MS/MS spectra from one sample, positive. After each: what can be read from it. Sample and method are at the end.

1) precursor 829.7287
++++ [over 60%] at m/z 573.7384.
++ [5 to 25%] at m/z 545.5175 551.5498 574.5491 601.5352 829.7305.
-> Ion formula C51H98NaO6+; adduct and structure open. This scan alone may not settle the call. Some main peaks are unassigned, so the spectrum may be mixed. It comes off at 1702 s.

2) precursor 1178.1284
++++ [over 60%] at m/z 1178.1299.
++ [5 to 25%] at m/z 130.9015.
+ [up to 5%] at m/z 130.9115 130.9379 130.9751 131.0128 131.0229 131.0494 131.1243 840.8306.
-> Unknown. It comes off at 1709 s.

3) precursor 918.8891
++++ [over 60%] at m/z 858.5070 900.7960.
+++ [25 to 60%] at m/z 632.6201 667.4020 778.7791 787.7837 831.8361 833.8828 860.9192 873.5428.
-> Best ion formula, uncertain: C59H116NO5+. This scan alone may not settle the call. It comes off at 1796 s.

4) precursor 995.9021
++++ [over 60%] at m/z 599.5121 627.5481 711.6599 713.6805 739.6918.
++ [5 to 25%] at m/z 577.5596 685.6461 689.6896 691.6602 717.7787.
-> Ion formula C63H120NaO6+; adduct and structure open. This scan alone may not settle the call. It comes off at 1837 s.

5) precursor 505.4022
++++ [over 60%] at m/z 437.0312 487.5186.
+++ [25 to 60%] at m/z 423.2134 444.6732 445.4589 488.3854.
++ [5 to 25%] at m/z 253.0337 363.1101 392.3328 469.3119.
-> Best ion formula, uncertain: C30H53N2O4+. This scan alone may not settle the call. Some main peaks are unassigned, so the spectrum may be mixed. It comes off at 1878 s.

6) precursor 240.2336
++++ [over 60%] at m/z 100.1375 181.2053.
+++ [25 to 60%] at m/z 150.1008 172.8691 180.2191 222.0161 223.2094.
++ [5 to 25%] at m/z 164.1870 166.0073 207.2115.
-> Best ion formula, uncertain: C15H30NO+. Some main peaks are unassigned, so the spectrum may be mixed. It comes off at 1951 s.

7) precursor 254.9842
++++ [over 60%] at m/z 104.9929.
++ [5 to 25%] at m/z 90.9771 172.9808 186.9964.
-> Likely salt cluster ion: C5H7O6Na4+. Estimated probability 0.97. It comes off at 1960 s.

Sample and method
Species: Homo sapiens
Instrument: LTQ Orbitrap Velos
Study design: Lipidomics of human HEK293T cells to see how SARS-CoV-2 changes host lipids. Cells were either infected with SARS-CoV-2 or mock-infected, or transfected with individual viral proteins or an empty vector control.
Strain: HEK293T
Material: cells
Time: 48 h
Treatment: viral protein NSP7 plasmid
Data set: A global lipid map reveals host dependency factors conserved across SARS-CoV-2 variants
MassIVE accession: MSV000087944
